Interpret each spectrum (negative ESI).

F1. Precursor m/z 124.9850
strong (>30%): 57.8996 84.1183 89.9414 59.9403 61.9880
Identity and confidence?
Reads as inorganic or metal-containing ion. Retention time: 0.3 min. Collision energy 53.

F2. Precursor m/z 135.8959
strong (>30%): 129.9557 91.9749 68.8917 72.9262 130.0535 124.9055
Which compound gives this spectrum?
Reads as inorganic or metal-containing ion. The spectrum may be mixed. Retention time: 0.4 min. Collision energy 53.

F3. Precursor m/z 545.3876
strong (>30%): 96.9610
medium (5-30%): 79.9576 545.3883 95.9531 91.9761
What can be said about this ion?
Ranked ion formulas (unconfirmed): C30H57O6S-, score 0.87. Top candidate: [M-H]- of C30H58O6S. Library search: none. Retention time: 0.8 min. Collision energy 53.

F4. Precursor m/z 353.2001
strong (>30%): 96.9611 [HO4S-] 353.2004 [precursor] 79.9577
medium (5-30%): 95.9532
weak (<5%): 122.9772
Annotation?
Ion C16H33O6S-, likely [M-H]- of C16H34O6S; structure open. Likely class: Organic sulfuric acids and derivatives. Retention time: 0.9 min. Collision energy 53.
Possible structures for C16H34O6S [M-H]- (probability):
- 2-(2-dodecoxyethoxy)ethyl hydrogen sulfate, CCCCCCCCCCCCOCCOCCOS(=O)(=O)O (0.55)
- something else (0.45)

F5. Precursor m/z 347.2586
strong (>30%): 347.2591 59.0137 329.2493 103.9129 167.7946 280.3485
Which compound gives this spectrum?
Composition C22H35O3-; not identified further. Retention time: 1.0 min. Collision energy 53.

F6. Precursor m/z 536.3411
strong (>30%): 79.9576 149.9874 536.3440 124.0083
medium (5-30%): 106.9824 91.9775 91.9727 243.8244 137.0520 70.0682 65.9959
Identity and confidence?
Ranked ion formulas (unconfirmed): C30H50NO5S-, score 0.74. Top candidate: [M-H]- of C30H51NO5S. If C30H50NO5S-: main product ions: 149.9874 C3H4NO4S-, 124.0083 C2H6NO3S-. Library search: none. Retention time: 1.1 min. Collision energy 53.

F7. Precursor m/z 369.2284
strong (>30%): 369.2291 [precursor] 91.9760 169.0885 [C9H13O3-] 82.0502 52.8944
medium (5-30%): 55.0158
Which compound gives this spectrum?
[M-H]- of C20H34O6; a weak lead is TXB2, CCCCCC(O)C=CC1OC(O)CC(O)C1CC=CCCCC(=O)O or something close to it. Retention time: 1.4 min. Collision energy 53.
Possible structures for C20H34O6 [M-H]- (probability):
- TXB2, CCCCCC(O)C=CC1OC(O)CC(O)C1CC=CCCCC(=O)O (0.48)
- something else (0.52)

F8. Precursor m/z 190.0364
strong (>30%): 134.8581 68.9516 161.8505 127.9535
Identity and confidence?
Reads as inorganic or metal-containing ion. Retention time: 2.2 min. Collision energy 53.

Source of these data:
Sample origin: Rattus norvegicus
Mass spectrometer: Thermo Q Exactive Orbitrap
Study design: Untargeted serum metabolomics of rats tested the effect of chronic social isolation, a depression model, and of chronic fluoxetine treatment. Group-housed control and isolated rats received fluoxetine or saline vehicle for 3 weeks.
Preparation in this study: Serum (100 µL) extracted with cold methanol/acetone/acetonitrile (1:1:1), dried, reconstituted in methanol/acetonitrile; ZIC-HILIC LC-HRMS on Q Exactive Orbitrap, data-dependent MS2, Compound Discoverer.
This injection: time: 3 weeks treatment; health: chronic social isolation (depression model); material: serum; treatment: vehicle (saline)
Study: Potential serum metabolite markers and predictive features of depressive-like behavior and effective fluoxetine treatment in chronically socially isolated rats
